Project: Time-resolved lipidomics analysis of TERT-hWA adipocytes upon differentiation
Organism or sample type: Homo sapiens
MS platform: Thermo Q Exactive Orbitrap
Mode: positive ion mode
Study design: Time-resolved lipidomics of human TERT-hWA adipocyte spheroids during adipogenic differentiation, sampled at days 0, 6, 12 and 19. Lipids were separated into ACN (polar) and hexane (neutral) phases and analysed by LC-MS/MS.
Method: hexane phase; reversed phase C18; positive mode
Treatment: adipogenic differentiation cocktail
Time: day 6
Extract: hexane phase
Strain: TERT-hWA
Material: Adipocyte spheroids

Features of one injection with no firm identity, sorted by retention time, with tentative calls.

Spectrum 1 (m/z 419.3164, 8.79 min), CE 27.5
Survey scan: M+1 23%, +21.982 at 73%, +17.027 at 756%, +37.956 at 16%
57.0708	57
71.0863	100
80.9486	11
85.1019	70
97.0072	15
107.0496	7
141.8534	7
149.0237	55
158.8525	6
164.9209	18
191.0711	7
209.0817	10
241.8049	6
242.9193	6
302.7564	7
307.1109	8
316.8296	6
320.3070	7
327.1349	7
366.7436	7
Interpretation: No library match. No formula scored well. Low-mass fragments fit 107.0496 C7H7O+, 85.1019 C6H13+, 71.0863 C5H11+.

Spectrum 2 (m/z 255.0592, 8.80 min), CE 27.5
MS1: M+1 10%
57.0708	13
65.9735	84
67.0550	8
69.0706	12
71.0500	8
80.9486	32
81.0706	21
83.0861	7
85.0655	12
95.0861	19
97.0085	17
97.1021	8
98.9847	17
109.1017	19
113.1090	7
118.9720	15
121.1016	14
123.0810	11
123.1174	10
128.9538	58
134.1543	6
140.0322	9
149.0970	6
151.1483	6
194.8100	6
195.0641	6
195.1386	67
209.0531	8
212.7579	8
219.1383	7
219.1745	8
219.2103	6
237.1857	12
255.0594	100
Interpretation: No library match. No formula scored well. Low-mass fragments fit 71.0500 C4H7O+.

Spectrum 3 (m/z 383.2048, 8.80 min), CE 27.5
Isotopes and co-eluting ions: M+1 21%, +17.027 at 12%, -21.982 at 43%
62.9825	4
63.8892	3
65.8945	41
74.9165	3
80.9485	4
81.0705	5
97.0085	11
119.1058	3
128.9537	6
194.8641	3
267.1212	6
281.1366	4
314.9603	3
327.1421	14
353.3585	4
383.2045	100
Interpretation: Best ion formula, uncertain: C18H32NaO7+.
